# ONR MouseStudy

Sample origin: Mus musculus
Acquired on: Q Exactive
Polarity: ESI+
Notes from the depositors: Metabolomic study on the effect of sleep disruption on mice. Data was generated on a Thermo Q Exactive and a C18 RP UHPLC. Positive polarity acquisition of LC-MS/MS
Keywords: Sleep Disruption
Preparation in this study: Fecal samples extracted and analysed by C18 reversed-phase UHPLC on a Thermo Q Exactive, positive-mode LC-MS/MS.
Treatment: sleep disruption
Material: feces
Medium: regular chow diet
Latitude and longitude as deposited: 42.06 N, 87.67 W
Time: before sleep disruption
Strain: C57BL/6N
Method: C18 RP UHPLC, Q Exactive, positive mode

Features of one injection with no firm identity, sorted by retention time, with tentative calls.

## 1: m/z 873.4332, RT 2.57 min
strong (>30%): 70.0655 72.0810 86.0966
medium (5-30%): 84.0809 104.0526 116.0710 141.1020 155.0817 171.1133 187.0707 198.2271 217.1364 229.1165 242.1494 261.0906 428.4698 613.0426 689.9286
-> By mass alone: 116.0710 C5H10NO2+, 86.0966 C5H12N+, 84.0809 C5H10N+, 72.0810 C4H10N+, 70.0655 C4H8N+. Commonly read as 86.0966 (leucine or isoleucine immonium), 70.0655 (proline immonium), though other structures fit. Formula: undetermined. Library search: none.

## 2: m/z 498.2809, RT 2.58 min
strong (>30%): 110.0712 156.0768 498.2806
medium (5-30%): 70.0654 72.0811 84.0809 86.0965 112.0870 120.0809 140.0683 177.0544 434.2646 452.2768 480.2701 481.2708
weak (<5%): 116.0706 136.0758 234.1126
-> Mass differences fit H2O to 480.2701, CH2O2 to 452.2768, CH2O2 + H2O to 434.2646. Ranked ion formulas (unconfirmed): C24H40N3O8+, score 0.61. If right, neutral C24H39N3O8, [M+H]+. Under C24H40N3O8+: fragment formulas: 480.2701 C24H38N3O7+, 452.2768 C23H38N3O6+, 434.2646 C23H36N3O5+, 234.1126 C13H16NO3+, 177.0544 C10H9O3+, 156.0768 C6H10N3O2+, 136.0758 C8H10NO+, 120.0809 C8H10N+, 116.0706 C5H10NO2+, 112.0870 C5H10N3+, 110.0712 C5H8N3+, 86.0965 C5H12N+, 84.0809 C5H10N+, 72.0811 C4H10N+, 70.0654 C4H8N+. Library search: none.

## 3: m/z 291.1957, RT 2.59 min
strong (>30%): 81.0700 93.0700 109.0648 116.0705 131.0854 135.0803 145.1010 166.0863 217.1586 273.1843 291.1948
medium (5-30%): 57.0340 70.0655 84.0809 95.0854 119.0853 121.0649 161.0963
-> Mass differences fit H2O to 273.1843. By mass alone: 145.1010 C11H13+, 131.0854 C10H11+, 119.0853 C9H11+, 95.0854 C7H11+, 93.0700 C7H9+, 84.0809 C5H10N+, 81.0700 C6H9+, 70.0655 C4H8N+, 57.0340 C3H5O+. Commonly read as 84.0809 (lysine or pipecolate immonium), 70.0655 (proline immonium), though other structures fit. Formula: undetermined. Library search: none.

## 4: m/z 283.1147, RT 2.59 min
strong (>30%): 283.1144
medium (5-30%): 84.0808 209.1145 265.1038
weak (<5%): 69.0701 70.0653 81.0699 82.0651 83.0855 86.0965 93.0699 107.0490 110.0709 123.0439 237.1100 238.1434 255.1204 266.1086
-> Mass differences fit H2O to 265.1038, CO to 255.1204, CH2O2 to 237.1100, C2H2O3 to 209.1145. Ranked ion formulas (unconfirmed): C10H15N6O4+, score 0.84. If right, neutral C10H14N6O4, [M+H]+. Under C10H15N6O4+: main product ions: 265.1038 C10H13N6O3+, 255.1204 C9H15N6O3+, 237.1100 C9H13N6O2+, 209.1145 C8H13N6O+, 110.0709 C5H8N3+, 86.0965 C5H12N+, 84.0808 C5H10N+, 83.0855 C6H11+, 82.0651 C5H8N+, 81.0699 C6H9+, 70.0653 C4H8N+, 69.0701 C5H9+. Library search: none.

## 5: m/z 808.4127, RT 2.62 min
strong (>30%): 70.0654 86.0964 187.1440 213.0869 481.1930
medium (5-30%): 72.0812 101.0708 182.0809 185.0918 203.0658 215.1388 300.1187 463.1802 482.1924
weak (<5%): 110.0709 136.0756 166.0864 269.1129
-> C37H58N7O13+; most likely C37H57N7O13 as [M+H]+. No structure assigned. Estimated probability 0.75.
Fragment ions: 70.0654: C4H8N+ | 72.0812: C4H10N+ | 86.0964: C5H12N+ | 101.0708: C4H9N2O+ | 110.0709: C5H8N3+ | 136.0756: C8H10NO+ | 182.0809: C9H12NO3+ | 185.0918: C8H13N2O3+ | 187.1440: C9H19N2O2+ | 203.0658: C7H11N2O5+ | 215.1388: C10H19N2O3+ | 482.1924: C25H28N3O7+

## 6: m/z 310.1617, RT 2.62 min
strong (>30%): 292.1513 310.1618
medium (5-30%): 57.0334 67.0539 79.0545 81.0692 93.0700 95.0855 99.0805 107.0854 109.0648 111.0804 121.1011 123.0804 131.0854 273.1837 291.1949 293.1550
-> C14H25NNaO5+; most likely C14H25NO5 as [M+Na]+. No structure assigned. This ion alone may not settle the call. Estimated probability 0.85.
Fragment ions: 57.0334: C3H5O+ | 67.0539: C5H7+ | 79.0545: C6H7+ | 81.0692: C6H9+ | 93.0700: C7H9+ | 95.0855: C7H11+ | 99.0805: C6H11O+ | 107.0854: C8H11+ | 109.0648: C7H9O+ | 111.0804: C7H11O+ | 123.0804: C8H11O+ | 131.0854: C10H11+ | 292.1513: C14H23NNaO4+ loss of H2O | 310.1618: precursor

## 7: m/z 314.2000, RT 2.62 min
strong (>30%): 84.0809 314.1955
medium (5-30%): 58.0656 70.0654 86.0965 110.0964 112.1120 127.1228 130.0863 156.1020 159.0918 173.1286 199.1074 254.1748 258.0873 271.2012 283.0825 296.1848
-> By mass alone: 127.1228 C7H15N2+, 112.1120 C7H14N+, 110.0964 C7H12N+, 86.0965 C5H12N+, 84.0809 C5H10N+, 70.0654 C4H8N+, 58.0656 C3H8N+. Commonly read as 84.0809 (lysine or pipecolate immonium), 70.0654 (proline immonium), though other structures fit. Formula: undetermined. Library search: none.

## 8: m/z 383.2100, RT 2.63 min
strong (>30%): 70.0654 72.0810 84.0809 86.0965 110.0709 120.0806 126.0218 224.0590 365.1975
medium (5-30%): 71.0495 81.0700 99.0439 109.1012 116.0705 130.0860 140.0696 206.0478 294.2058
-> By mass alone: 120.0806 C8H10N+, 116.0705 C5H10NO2+, 110.0709 C5H8N3+, 109.1012 C8H13+, 86.0965 C5H12N+, 84.0809 C5H10N+, 81.0700 C6H9+, 72.0810 C4H10N+, 71.0495 C4H7O+, 70.0654 C4H8N+. Commonly read as 120.0806 (phenylalanine immonium), 110.0709 (histidine immonium), 86.0965 (leucine or isoleucine immonium), though other structures fit. Formula: undetermined. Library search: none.

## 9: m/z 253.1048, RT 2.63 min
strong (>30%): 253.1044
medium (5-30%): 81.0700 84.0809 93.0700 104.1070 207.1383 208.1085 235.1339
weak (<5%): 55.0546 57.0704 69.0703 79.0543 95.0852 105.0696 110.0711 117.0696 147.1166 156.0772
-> By mass alone: 117.0696 C9H9+, 104.1070 C5H14NO+, 95.0852 C7H11+, 93.0700 C7H9+, 84.0809 C5H10N+, 81.0700 C6H9+, 79.0543 C6H7+, 69.0703 C5H9+, 57.0704 C4H9+, 55.0546 C4H7+. Commonly read as 104.1070 (choline), 84.0809 (lysine or pipecolate immonium), though other structures fit. Formula: undetermined. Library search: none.

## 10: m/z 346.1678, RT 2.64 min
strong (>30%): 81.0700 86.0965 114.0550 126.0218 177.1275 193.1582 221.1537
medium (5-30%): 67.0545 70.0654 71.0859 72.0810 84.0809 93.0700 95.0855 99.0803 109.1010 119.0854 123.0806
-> Ion formula C16H28NO5S+; adduct and structure open. This scan alone may not settle the call. Estimated probability 0.97.
Fragment ions: 67.0545: C5H7+ | 70.0654: C4H8N+ | 71.0859: C5H11+ | 72.0810: C4H10N+ | 81.0700: C6H9+ | 84.0809: C5H10N+ | 86.0965: C5H12N+ | 93.0700: C7H9+ | 95.0855: C7H11+ | 99.0803: C6H11O+ | 109.1010: C8H13+ | 114.0550: C5H8NO2+ | 119.0854: C9H11+ | 123.0806: C8H11O+ | 126.0218: C2H8NO3S+ | 177.1275: C12H17O+ | 193.1582: C13H21O+ | 221.1537: C14H21O2+

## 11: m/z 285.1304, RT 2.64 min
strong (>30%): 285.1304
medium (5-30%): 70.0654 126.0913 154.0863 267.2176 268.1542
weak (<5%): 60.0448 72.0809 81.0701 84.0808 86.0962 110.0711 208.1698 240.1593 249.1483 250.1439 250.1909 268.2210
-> By mass alone: 86.0962 C5H12N+, 84.0808 C5H10N+, 81.0701 C6H9+, 72.0809 C4H10N+, 70.0654 C4H8N+, 60.0448 C2H6NO+. Commonly read as 86.0962 (leucine or isoleucine immonium), 84.0808 (lysine or pipecolate immonium), 70.0654 (proline immonium), though other structures fit. Formula: undetermined. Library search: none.

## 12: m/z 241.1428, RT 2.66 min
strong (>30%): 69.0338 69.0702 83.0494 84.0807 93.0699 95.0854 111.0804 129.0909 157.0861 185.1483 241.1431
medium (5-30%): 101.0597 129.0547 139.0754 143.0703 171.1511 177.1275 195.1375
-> Mass differences fit CH2O2 to 195.1375, CH2O2 + H2O to 177.1275, C6H10O4 to 95.0854. By mass alone: 95.0854 C7H11+, 93.0699 C7H9+, 84.0807 C5H10N+, 83.0494 C5H7O+, 69.0702 C5H9+, 69.0338 C4H5O+. Commonly read as 84.0807 (lysine or pipecolate immonium), though other structures fit. Formula: undetermined. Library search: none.

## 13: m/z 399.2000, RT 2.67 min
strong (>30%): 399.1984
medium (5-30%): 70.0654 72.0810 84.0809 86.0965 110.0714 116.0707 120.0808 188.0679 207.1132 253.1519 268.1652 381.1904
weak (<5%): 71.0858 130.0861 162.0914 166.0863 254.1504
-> Mass differences fit H2O to 381.1904. By mass alone: 120.0808 C8H10N+, 116.0707 C5H10NO2+, 86.0965 C5H12N+, 84.0809 C5H10N+, 72.0810 C4H10N+, 71.0858 C5H11+, 70.0654 C4H8N+. Commonly read as 120.0808 (phenylalanine immonium), 86.0965 (leucine or isoleucine immonium), 84.0809 (lysine or pipecolate immonium), though other structures fit. Formula: undetermined. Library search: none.

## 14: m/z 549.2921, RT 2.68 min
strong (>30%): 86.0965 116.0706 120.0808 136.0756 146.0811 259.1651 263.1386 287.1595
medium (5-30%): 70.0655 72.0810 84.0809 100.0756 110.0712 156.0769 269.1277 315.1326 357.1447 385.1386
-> C27H41N4O8+; most likely C27H40N4O8 as [M+H]+. No structure assigned. Estimated probability 0.70.
Fragment ions: 70.0655: C4H8N+ | 72.0810: C4H10N+ | 84.0809: C5H10N+ | 86.0965: C5H12N+ | 100.0756: C5H10NO+ | 110.0712: C5H8N3+ | 116.0706: C5H10NO2+ | 120.0808: C8H10N+ | 136.0756: C8H10NO+ | 146.0811: C6H12NO3+ | 156.0769: C6H10N3O2+ | 259.1651: C12H23N2O4+ | 263.1386: C14H19N2O3+ | 269.1277: C16H17N2O2+ | 287.1595: C13H23N2O5+ | 315.1326: C17H19N2O4+ | 357.1447: C19H21N2O5+

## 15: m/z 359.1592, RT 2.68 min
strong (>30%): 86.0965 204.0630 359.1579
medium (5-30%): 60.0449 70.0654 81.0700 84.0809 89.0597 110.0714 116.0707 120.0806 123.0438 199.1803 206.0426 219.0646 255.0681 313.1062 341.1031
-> Best ion formula, uncertain: C17H24N2NaO5+. This scan alone may not settle the call. Estimated probability 0.79.
Fragment ions: 60.0449: C2H6NO+ | 70.0654: C4H8N+ | 81.0700: C6H9+ | 84.0809: C5H10N+ | 86.0965: C5H12N+ | 116.0707: C5H10NO2+ | 120.0806: C8H10N+ | 123.0438: C7H7O2+ | 204.0630: C9H11NNaO3+ | 206.0426: C8H9NNaO4+ | 219.0646: C12H11O4+ | 313.1062: C16H18NaO5+ loss of CH6N2 | 359.1579: precursor

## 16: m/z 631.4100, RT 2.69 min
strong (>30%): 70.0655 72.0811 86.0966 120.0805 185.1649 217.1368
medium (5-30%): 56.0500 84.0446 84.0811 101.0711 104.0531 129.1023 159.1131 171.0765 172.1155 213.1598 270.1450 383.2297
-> By mass alone: 120.0805 C8H10N+, 101.0711 C4H9N2O+, 86.0966 C5H12N+, 84.0811 C5H10N+, 84.0446 C4H6NO+, 72.0811 C4H10N+, 70.0655 C4H8N+, 56.0500 C3H6N+. Commonly read as 120.0805 (phenylalanine immonium), 86.0966 (leucine or isoleucine immonium), 70.0655 (proline immonium), though other structures fit. Formula: undetermined. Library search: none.

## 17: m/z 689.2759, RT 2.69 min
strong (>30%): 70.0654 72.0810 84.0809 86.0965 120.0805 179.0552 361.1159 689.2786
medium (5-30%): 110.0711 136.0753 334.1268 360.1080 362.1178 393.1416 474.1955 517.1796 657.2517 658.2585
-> Best ion formula, uncertain: C34H42N4NaO10+. Estimated probability 0.52.
Fragment ions: 70.0654: C4H8N+ | 72.0810: C4H10N+ | 84.0809: C5H10N+ | 86.0965: C5H12N+ | 110.0711: C5H8N3+ | 120.0805: C8H10N+ | 136.0753: C8H10NO+ | 360.1080: C18H18NO7+ | 657.2517: C33H38N4NaO9+ loss of CH4O | 658.2585: C33H39N4NaO9+• | 689.2786: precursor

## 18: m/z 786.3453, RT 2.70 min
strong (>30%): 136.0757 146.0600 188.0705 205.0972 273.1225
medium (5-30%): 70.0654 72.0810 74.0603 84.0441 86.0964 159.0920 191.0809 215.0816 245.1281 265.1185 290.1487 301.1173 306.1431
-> By mass alone: 86.0964 C5H12N+, 84.0441 C4H6NO+, 74.0603 C3H8NO+, 72.0810 C4H10N+, 70.0654 C4H8N+. Commonly read as 86.0964 (leucine or isoleucine immonium), 70.0654 (proline immonium), though other structures fit. Formula: undetermined. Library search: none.

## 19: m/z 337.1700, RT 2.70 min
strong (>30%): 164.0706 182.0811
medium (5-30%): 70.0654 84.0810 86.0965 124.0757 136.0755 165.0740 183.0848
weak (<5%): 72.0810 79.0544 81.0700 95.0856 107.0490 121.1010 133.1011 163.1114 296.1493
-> By mass alone: 86.0965 C5H12N+, 84.0810 C5H10N+, 70.0654 C4H8N+. Formula: undetermined. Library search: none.

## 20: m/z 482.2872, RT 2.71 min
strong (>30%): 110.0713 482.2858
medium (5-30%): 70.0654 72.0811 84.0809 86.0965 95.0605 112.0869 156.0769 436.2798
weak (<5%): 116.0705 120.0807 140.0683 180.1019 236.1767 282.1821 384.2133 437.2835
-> Best ion formula, uncertain: C24H40N3O7+. This spectrum alone may not be enough to confirm it. Estimated probability 0.67.
Fragment ions: 70.0654: C4H8N+ | 72.0811: C4H10N+ | 84.0809: C5H10N+ | 86.0965: C5H12N+ | 95.0605: C5H7N2+ | 110.0713: C5H8N3+ | 112.0869: C5H10N3+ | 116.0705: C5H10NO2+ | 120.0807: C8H10N+ | 156.0769: C6H10N3O2+ | 180.1019: C10H14NO2+ | 236.1767: C13H22N3O+ | 282.1821: C14H24N3O3+ | 384.2133: C18H30N3O6+ loss of C6H10O | 436.2798: C23H38N3O5+ loss of CH2O2 | 482.2858: precursor

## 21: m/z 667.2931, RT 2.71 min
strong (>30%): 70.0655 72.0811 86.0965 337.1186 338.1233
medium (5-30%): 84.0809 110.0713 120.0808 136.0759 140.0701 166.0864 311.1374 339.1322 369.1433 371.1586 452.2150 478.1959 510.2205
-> Best ion formula, uncertain: C34H43N4O10+. This scan alone may not settle the call. Estimated probability 0.69.
Fragment ions: 70.0655: C4H8N+ | 72.0811: C4H10N+ | 84.0809: C5H10N+ | 86.0965: C5H12N+ | 110.0713: C5H8N3+ | 120.0808: C8H10N+ | 136.0759: C8H10NO+ | 140.0701: C7H10NO2+ | 166.0864: C9H12NO2+ | 311.1374: C18H19N2O3+ | 337.1186: C19H17N2O4+ | 339.1322: C19H19N2O4+ | 369.1433: C20H21N2O5+ | 371.1586: C20H23N2O5+ | 478.1959: C26H28N3O6+

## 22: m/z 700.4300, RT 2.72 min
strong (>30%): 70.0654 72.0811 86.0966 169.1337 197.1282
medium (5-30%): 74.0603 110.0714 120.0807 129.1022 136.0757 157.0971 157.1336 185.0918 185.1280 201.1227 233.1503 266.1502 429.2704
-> By mass alone: 120.0807 C8H10N+, 86.0966 C5H12N+, 74.0603 C3H8NO+, 72.0811 C4H10N+, 70.0654 C4H8N+. Commonly read as 120.0807 (phenylalanine immonium), 86.0966 (leucine or isoleucine immonium), 70.0654 (proline immonium), though other structures fit. Formula: undetermined. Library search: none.

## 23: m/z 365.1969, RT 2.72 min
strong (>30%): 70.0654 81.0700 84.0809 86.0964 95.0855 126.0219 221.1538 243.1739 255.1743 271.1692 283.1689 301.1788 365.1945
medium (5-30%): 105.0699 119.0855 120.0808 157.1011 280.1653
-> Ranked ion formulas (unconfirmed): C21H25N4O2+, score 0.66. If right, neutral C21H24N4O2, [M+H]+. Under C21H25N4O2+: fragment formulas: 283.1689 C19H23O2+, 271.1692 C18H23O2+, 255.1743 C18H23O+, 243.1739 C17H23O+, 221.1538 C14H21O2+, 157.1011 C12H13+, 120.0808 C8H10N+, 119.0855 C9H11+, 105.0699 C8H9+, 95.0855 C7H11+, 86.0964 C5H12N+, 84.0809 C5H10N+, 81.0700 C6H9+, 70.0654 C4H8N+. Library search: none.

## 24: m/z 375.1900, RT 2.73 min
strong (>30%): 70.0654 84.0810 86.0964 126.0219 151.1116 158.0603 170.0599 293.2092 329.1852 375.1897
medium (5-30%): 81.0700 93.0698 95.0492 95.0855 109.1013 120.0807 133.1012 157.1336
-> Best ion formula, uncertain: C20H27N2O5+. This scan alone may not settle the call. Estimated probability 0.79.
Fragment ions: 70.0654: C4H8N+ | 81.0700: C6H9+ | 84.0810: C5H10N+ | 86.0964: C5H12N+ | 93.0698: C7H9+ | 95.0492: C6H7O+ | 95.0855: C7H11+ | 109.1013: C8H13+ | 120.0807: C8H10N+ | 151.1116: C10H15O+ | 157.1336: C8H17N2O+ | 158.0603: C10H8NO+ | 170.0599: C11H8NO+ | 329.1852: C19H25N2O3+ loss of CH2O2 | 375.1897: precursor

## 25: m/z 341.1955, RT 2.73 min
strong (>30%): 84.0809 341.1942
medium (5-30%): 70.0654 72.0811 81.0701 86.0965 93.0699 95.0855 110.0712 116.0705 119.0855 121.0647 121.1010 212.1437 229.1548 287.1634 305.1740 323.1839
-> Mass differences fit H2O to 323.1839, 2 H2O to 305.1740, 3 H2O to 287.1634. By mass alone: 119.0855 C9H11+, 116.0705 C5H10NO2+, 95.0855 C7H11+, 93.0699 C7H9+, 86.0965 C5H12N+, 84.0809 C5H10N+, 81.0701 C6H9+, 72.0811 C4H10N+, 70.0654 C4H8N+. Commonly read as 86.0965 (leucine or isoleucine immonium), 84.0809 (lysine or pipecolate immonium), 70.0654 (proline immonium), though other structures fit. Formula: undetermined. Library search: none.
